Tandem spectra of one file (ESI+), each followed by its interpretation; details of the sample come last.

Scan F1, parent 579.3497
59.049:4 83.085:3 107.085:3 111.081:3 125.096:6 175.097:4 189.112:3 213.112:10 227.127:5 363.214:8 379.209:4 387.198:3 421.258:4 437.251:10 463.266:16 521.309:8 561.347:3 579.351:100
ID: Fragments with one fitting formula: 125.096 C8H13O+, 111.081 C7H11O+, 107.085 C8H11+, 83.085 C6H11+, 59.049 C3H7O+. Tentative formulas, best first: C30H52NaO9+, score 0.24. Observed at 5.2 min.

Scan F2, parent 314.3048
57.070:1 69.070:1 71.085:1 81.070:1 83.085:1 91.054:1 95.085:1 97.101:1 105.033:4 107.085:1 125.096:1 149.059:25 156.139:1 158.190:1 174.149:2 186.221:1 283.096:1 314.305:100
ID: Likely formula C19H40NO2 ([M]+, ion C19H40NO2+). Observed at 5.2 min.

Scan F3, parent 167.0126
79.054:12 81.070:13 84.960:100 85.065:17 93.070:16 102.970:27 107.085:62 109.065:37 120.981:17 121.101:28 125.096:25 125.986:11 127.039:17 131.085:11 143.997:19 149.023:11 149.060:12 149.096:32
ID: Likely calcium adduct ion: CaC5H7N2O2+. A better scan would help confirm this. Confidence 0.87. Observed at 5.2 min.

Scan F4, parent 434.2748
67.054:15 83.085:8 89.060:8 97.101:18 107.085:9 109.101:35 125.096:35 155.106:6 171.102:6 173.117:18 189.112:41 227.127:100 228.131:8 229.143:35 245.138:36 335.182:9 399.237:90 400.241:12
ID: Likely formula C21H36O8 ([M+NH4]+, ion C21H40NO8+). Confidence 0.98. Observed at 5.2 min.
Assigned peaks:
  m/z 399.237 C21H35O7+ loss of H2O + NH3
  m/z 245.138 C12H21O5+
  m/z 229.143 C12H21O4+
  m/z 227.127 C12H19O4+
  m/z 189.112 C9H17O4+
  m/z 173.117 C9H17O3+
  m/z 171.102 C9H15O3+
  m/z 155.106 C9H15O2+
  m/z 125.096 C8H13O+
  m/z 109.101 C8H13+
  m/z 107.085 C8H11+
  m/z 97.101 C7H13+
  m/z 89.060 C4H9O2+
  m/z 83.085 C6H11+
  m/z 67.054 C5H7+

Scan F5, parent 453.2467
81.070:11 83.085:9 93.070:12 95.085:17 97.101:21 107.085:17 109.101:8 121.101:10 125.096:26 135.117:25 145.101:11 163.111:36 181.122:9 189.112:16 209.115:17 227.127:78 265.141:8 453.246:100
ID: Tentative composition C24H37O8+. This ion alone may not settle the call. Confidence 0.63. Observed at 5.2 min.
Assigned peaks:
  m/z 453.246 C24H37O8+ precursor
  m/z 227.127 C12H19O4+
  m/z 189.112 C9H17O4+
  m/z 181.122 C11H17O2+
  m/z 163.111 C11H15O+
  m/z 145.101 C11H13+
  m/z 135.117 C10H15+
  m/z 125.096 C8H13O+
  m/z 121.101 C9H13+
  m/z 109.101 C8H13+
  m/z 107.085 C8H11+
  m/z 97.101 C7H13+
  m/z 95.085 C7H11+
  m/z 93.070 C7H9+
  m/z 83.085 C6H11+
  m/z 81.070 C6H9+

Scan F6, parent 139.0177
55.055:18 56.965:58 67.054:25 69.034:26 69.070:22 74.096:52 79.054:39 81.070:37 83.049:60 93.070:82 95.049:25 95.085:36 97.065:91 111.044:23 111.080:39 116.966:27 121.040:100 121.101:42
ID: Fragments with one fitting formula: 55.055 C4H7+. Observed at 5.2 min.

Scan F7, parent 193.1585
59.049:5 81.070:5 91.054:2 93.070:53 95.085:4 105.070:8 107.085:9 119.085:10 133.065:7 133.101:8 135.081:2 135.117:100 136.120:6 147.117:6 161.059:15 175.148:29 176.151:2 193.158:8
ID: Likely formula C13H20O ([M+H]+, ion C13H21O+). Confidence 0.78. Observed at 5.2 min.
Assigned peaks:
  m/z 193.158 C13H21O+ precursor
  m/z 175.148 C13H19+ loss of H2O
  m/z 147.117 C11H15+ loss of C2H6O
  m/z 135.117 C10H15+ loss of C3H6O
  m/z 133.101 C10H13+ loss of C3H8O
  m/z 119.085 C9H11+ loss of C4H10O
  m/z 107.085 C8H11+ loss of C5H10O
  m/z 105.070 C8H9+ loss of C5H12O
  m/z 93.070 C7H9+
  m/z 81.070 C6H9+
  m/z 59.049 C3H7O+
Candidates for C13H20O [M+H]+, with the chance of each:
  0.05 Ionone, CC(=O)C=CC1C(C)=CCCC1(C)C
  0.05 1-(3-methyl-6-prop-1-en-2-ylcyclohex-2-en-1-yl)propan-2-one, C=C(C)C1CCC(C)=CC1CC(C)=O
  0.04 pseudoionone, CC(=O)C=CC=C(C)CCC=C(C)C
  0.86 other

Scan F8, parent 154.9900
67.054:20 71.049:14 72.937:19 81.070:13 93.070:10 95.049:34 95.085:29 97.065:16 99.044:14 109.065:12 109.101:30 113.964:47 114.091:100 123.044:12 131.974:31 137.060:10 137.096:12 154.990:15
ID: Likely iron adduct ion: FeC4H7N2O+. A better scan would help confirm this. Confidence 0.94. Observed at 5.2 min.

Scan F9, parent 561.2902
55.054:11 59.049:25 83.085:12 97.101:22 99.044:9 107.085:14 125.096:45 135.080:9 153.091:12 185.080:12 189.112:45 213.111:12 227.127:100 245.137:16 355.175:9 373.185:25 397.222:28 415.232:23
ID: Tentative composition C27H45O12+. Observed at 5.3 min.
Assigned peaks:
  m/z 415.232 C21H35O8+
  m/z 397.222 C21H33O7+
  m/z 373.185 C18H29O8+
  m/z 355.175 C18H27O7+
  m/z 245.137 C12H21O5+
  m/z 227.127 C12H19O4+
  m/z 213.111 C11H17O4+
  m/z 189.112 C9H17O4+
  m/z 185.080 C9H13O4+
  m/z 153.091 C9H13O2+
  m/z 135.080 C9H11O+
  m/z 125.096 C8H13O+
  m/z 107.085 C8H11+
  m/z 99.044 C5H7O2+
  m/z 97.101 C7H13+
  m/z 83.085 C6H11+
  m/z 59.049 C3H7O+
  m/z 55.054 C4H7+

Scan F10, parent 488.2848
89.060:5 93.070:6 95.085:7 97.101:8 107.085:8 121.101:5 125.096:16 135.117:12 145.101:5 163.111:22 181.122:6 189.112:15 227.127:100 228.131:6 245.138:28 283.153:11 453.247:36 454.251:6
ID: Tentative composition C24H42NO9+. This ion alone may not settle the call. Confidence 0.69. Observed at 5.3 min.
Assigned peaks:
  m/z 453.247 C24H37O8+ loss of H2O + NH3
  m/z 283.153 C15H23O5+
  m/z 245.138 C12H21O5+
  m/z 227.127 C12H19O4+
  m/z 189.112 C9H17O4+
  m/z 181.122 C11H17O2+
  m/z 163.111 C11H15O+
  m/z 145.101 C11H13+
  m/z 135.117 C10H15+
  m/z 125.096 C8H13O+
  m/z 121.101 C9H13+
  m/z 107.085 C8H11+
  m/z 97.101 C7H13+
  m/z 95.085 C7H11+
  m/z 93.070 C7H9+
  m/z 89.060 C4H9O2+

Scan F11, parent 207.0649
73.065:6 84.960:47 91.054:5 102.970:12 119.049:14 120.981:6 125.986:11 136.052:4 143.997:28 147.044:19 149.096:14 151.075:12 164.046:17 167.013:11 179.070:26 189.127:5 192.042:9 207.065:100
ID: Tentative composition C11H11O4+. Observed at 5.3 min.

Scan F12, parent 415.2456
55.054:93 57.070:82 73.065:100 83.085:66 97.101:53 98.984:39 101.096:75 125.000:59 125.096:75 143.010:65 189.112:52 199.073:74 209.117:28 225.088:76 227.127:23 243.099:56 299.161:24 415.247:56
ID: Likely formula C18H39O8P ([M+H]+, ion C18H40O8P+). Class: Organic phosphoric acids and derivatives. Confidence 0.89. Observed at 5.3 min.
Assigned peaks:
  m/z 415.247 C18H40O8P+ precursor
  m/z 299.161 C12H28O6P+
  m/z 243.099 C8H20O6P+
  m/z 227.127 C12H19O4+
  m/z 225.088 C8H18O5P+
  m/z 209.117 C12H17O3+
  m/z 199.073 C6H16O5P+
  m/z 189.112 C9H17O4+
  m/z 143.010 C2H8O5P+
  m/z 125.096 C8H13O+
  m/z 125.000 C2H6O4P+
  m/z 101.096 C6H13O+
  m/z 98.984 H4O4P+
  m/z 97.101 C7H13+
  m/z 83.085 C6H11+
  m/z 73.065 C4H9O+
  m/z 57.070 C4H9+
  m/z 55.054 C4H7+
Candidates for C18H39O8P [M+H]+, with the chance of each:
  0.10 bis(2-butoxyethyl) 2-(4-hydroxybutoxy)ethyl phosphate, CCCCOCCOP(=O)(OCCOCCCC)OCCOCCCCO
  0.08 bis(2-butoxyethyl) 2-(3-hydroxybutoxy)ethyl phosphate, CCCCOCCOP(=O)(OCCOCCCC)OCCOCCC(C)O
  0.82 other

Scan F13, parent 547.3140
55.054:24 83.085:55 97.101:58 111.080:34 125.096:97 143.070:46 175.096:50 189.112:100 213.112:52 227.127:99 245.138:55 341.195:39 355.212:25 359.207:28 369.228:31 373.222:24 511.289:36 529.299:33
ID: Fragments with one fitting formula: 143.070 C7H11O3+, 125.096 C8H13O+, 111.080 C7H11O+, 97.101 C7H13+, 83.085 C6H11+, 55.054 C4H7+. Observed at 5.3 min.

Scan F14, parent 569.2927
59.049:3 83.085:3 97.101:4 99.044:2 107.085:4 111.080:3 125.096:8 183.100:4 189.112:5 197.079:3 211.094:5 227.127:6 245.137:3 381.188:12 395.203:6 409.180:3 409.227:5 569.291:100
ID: Tentative composition C27H46NaO11+. Confidence 0.64. Observed at 5.3 min.
Assigned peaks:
  m/z 569.291 C27H46NaO11+ precursor
  m/z 395.203 C19H32NaO7+
  m/z 381.188 C18H30NaO7+
  m/z 227.127 C12H19O4+
  m/z 211.094 C9H16NaO4+
  m/z 197.079 C8H14NaO4+
  m/z 189.112 C9H17O4+
  m/z 183.100 C8H16NaO3+
  m/z 125.096 C8H13O+
  m/z 111.080 C7H11O+
  m/z 107.085 C8H11+
  m/z 99.044 C5H7O2+
  m/z 97.101 C7H13+
  m/z 83.085 C6H11+
  m/z 59.049 C3H7O+

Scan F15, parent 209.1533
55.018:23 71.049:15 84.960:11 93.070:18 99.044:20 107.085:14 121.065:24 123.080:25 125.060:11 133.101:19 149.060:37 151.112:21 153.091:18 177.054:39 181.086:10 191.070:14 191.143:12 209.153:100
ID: Likely formula C13H20O2 ([M+H]+, ion C13H21O2+). Confidence 0.91. Observed at 5.3 min.
Assigned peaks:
  m/z 209.153 C13H21O2+ precursor
  m/z 191.143 C13H19O+ loss of H2O
  m/z 153.091 C9H13O2+ loss of C4H8
  m/z 151.112 C10H15O+ loss of C3H6O
  m/z 133.101 C10H13+ loss of C3H8O2
  m/z 125.060 C7H9O2+ loss of C6H12
  m/z 123.080 C8H11O+ loss of C5H10O
  m/z 121.065 C8H9O+ loss of C5H12O
  m/z 107.085 C8H11+
  m/z 99.044 C5H7O2+
  m/z 93.070 C7H9+
  m/z 71.049 C4H7O+
  m/z 55.018 C3H3O+

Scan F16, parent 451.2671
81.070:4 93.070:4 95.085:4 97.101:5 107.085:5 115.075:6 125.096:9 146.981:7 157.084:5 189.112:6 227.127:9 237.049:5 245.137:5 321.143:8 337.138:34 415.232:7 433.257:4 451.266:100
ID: Mass differences fit H2O to 433.257. Fragments with one fitting formula: 125.096 C8H13O+, 115.075 C6H11O2+, 107.085 C8H11+, 97.101 C7H13+, 95.085 C7H11+, 93.070 C7H9+, 81.070 C6H9+. Observed at 5.3 min.

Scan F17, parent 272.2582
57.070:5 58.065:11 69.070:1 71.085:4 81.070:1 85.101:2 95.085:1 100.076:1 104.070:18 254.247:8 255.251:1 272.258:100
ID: Likely 2-(Dodecyldimethylammonio)acetate, CCCCCCCCCCCC[N+](C)(C)CC(=O)[O-] or a close isomer (C16H33NO2, [M+H]+). Class: Carboxylic acids and derivatives. Confidence 0.81. Observed at 5.3 min.
Assigned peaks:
  m/z 272.258 C16H34NO2+ precursor
  m/z 254.247 C16H32NO+ loss of H2O
  m/z 104.070 C4H10NO2+
  m/z 100.076 C5H10NO+
  m/z 95.085 C7H11+
  m/z 85.101 C6H13+
  m/z 81.070 C6H9+
  m/z 71.085 C5H11+
  m/z 58.065 C3H8N+
  m/z 57.070 C4H9+
Candidates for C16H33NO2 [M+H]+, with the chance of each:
  0.81 2-(Dodecyldimethylammonio)acetate, CCCCCCCCCCCC[N+](C)(C)CC(=O)[O-]
  0.19 other

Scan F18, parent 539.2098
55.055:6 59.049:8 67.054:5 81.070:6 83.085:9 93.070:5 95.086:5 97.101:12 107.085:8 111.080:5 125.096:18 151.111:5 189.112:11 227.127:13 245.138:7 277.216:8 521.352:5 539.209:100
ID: Tentative composition C24H36NaO12+. This ion alone may not settle the call. Confidence 0.71. Observed at 5.3 min.
Assigned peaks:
  m/z 539.209 C24H36NaO12+ precursor
  m/z 277.216 C18H29O2+
  m/z 245.138 C12H21O5+
  m/z 227.127 C12H19O4+
  m/z 189.112 C9H17O4+
  m/z 151.111 C10H15O+
  m/z 125.096 C8H13O+
  m/z 111.080 C7H11O+
  m/z 107.085 C8H11+
  m/z 97.101 C7H13+
  m/z 95.086 C7H11+
  m/z 93.070 C7H9+
  m/z 83.085 C6H11+
  m/z 81.070 C6H9+
  m/z 67.054 C5H7+
  m/z 59.049 C3H7O+
  m/z 55.055 C4H7+

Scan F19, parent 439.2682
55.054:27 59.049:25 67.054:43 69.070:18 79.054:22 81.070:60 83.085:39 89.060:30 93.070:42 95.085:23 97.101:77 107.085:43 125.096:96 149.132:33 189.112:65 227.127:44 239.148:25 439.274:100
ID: Tentative formulas, best first: C24H39O7+, score 0.86. Under C24H39O7+: peaks explained: 239.148 C10H23O6+, 227.127 C12H19O4+, 189.112 C9H17O4+, 149.132 C11H17+, 125.096 C8H13O+, 107.085 C8H11+, 97.101 C7H13+, 95.085 C7H11+, 93.070 C7H9+, 83.085 C6H11+, 81.070 C6H9+, 79.054 C6H7+, 69.070 C5H9+, 67.054 C5H7+, 59.049 C3H7O+, 55.054 C4H7+. Observed at 5.3 min.

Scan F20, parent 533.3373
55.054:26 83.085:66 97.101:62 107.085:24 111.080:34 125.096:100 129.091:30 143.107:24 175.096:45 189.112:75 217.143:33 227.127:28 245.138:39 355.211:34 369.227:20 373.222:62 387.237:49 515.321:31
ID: Fragments with one fitting formula: 143.107 C8H15O2+, 129.091 C7H13O2+, 125.096 C8H13O+, 111.080 C7H11O+, 107.085 C8H11+, 97.101 C7H13+, 83.085 C6H11+, 55.054 C4H7+. Observed at 5.4 min.

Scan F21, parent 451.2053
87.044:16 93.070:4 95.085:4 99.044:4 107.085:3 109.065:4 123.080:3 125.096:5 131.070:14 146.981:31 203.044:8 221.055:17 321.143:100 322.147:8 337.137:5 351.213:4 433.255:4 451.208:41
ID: Tentative composition C18H37NaO9P+. A better scan would help confirm this. Confidence 0.72. Observed at 5.4 min.
Assigned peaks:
  m/z 451.208 C18H37NaO9P+ precursor
  m/z 337.137 C12H27NaO7P+
  m/z 321.143 C12H27NaO6P+
  m/z 221.055 C6H15NaO5P+
  m/z 203.044 C6H13NaO4P+
  m/z 146.981 C2H5NaO4P+
  m/z 131.070 C6H11O3+
  m/z 125.096 C8H13O+
  m/z 99.044 C5H7O2+
  m/z 87.044 C4H7O2+
Candidates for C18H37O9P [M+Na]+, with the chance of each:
  0.10 4-[2-[bis(2-butoxyethoxy)phosphoryloxy]ethoxy]butanoic acid, CCCCOCCOP(=O)(OCCOCCCC)OCCOCCCC(=O)O
  0.90 other

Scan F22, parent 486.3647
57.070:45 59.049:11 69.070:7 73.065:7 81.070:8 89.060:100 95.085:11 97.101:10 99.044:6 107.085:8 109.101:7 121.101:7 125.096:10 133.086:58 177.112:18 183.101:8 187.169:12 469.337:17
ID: Likely formula C23H48O9 ([M+NH4]+, ion C23H52NO9+). A better scan would help confirm this. Confidence 0.71. Observed at 5.4 min.
Assigned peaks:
  m/z 469.337 C23H49O9+ loss of NH3
  m/z 187.169 C11H23O2+
  m/z 183.101 C10H15O3+
  m/z 177.112 C8H17O4+
  m/z 133.086 C6H13O3+
  m/z 125.096 C8H13O+
  m/z 121.101 C9H13+
  m/z 109.101 C8H13+
  m/z 107.085 C8H11+
  m/z 99.044 C5H7O2+
  m/z 97.101 C7H13+
  m/z 95.085 C7H11+
  m/z 89.060 C4H9O2+
  m/z 81.070 C6H9+
  m/z 73.065 C4H9O+
  m/z 69.070 C5H9+
  m/z 59.049 C3H7O+
  m/z 57.070 C4H9+
Candidates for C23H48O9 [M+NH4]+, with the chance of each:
  0.33 CCCCCCCOCCOCCOCCOCCOCCOCCOCCOCCO
  0.67 other

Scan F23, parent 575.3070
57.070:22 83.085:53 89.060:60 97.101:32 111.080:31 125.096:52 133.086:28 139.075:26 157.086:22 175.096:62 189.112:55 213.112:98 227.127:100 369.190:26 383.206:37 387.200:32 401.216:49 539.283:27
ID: Tentative formulas, best first: C28H47O12+, score 0.50; C29H43N4O8+, score 0.09. If right, neutral C28H46O12, [M+H]+. Under C28H47O12+: fragments: 539.283 C28H43O10+, 401.216 C20H33O8+, 387.200 C19H31O8+, 383.206 C20H31O7+, 369.190 C19H29O7+, 227.127 C12H19O4+, 213.112 C11H17O4+, 189.112 C9H17O4+, 175.096 C8H15O4+, 157.086 C8H13O3+, 139.075 C8H11O2+, 133.086 C6H13O3+, 125.096 C8H13O+, 111.080 C7H11O+, 97.101 C7H13+, 89.060 C4H9O2+, 83.085 C6H11+, 57.070 C4H9+. Observed at 5.4 min.

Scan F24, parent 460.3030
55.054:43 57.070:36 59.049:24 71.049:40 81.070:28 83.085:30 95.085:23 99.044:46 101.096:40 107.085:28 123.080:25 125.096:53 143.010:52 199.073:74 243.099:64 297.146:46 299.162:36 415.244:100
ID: Likely formula C20H43O8P ([M+NH4]+, ion C20H47NO8P+). A better scan would help confirm this. Confidence 0.73. Observed at 5.4 min.
Assigned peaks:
  m/z 415.244 C18H40O8P+ loss of C2H7N
  m/z 299.162 C12H28O6P+
  m/z 243.099 C8H20O6P+
  m/z 199.073 C6H16O5P+
  m/z 143.010 C2H8O5P+
  m/z 125.096 C8H13O+
  m/z 123.080 C8H11O+
  m/z 107.085 C8H11+
  m/z 101.096 C6H13O+
  m/z 99.044 C5H7O2+
  m/z 95.085 C7H11+
  m/z 83.085 C6H11+
  m/z 81.070 C6H9+
  m/z 71.049 C4H7O+
  m/z 59.049 C3H7O+
  m/z 57.070 C4H9+
  m/z 55.054 C4H7+

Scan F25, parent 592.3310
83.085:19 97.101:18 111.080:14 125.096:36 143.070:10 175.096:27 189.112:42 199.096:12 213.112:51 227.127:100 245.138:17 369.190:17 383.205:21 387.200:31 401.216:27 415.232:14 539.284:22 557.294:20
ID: Tentative composition C28H50NO12+. Observed at 5.4 min.
Assigned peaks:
  m/z 557.294 C28H45O11+ loss of H2O + NH3
  m/z 539.284 C28H43O10+ loss of 2 H2O + NH3
  m/z 415.232 C21H35O8+
  m/z 401.216 C20H33O8+
  m/z 387.200 C19H31O8+
  m/z 383.205 C20H31O7+
  m/z 369.190 C19H29O7+
  m/z 245.138 C12H21O5+
  m/z 227.127 C12H19O4+
  m/z 213.112 C11H17O4+
  m/z 199.096 C10H15O4+
  m/z 189.112 C9H17O4+
  m/z 175.096 C8H15O4+
  m/z 143.070 C7H11O3+
  m/z 125.096 C8H13O+
  m/z 111.080 C7H11O+
  m/z 97.101 C7H13+
  m/z 83.085 C6H11+

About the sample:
Source given for the study: built environment
Mass spectrometer: Q Exactive
Sample: extract: 50% ethanol; surface location: floor_lab; method: C18 positive ESI Q Exactive Plus; material: linoleum surface swab; setting: research building
Dataset: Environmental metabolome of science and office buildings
Keywords: built environment
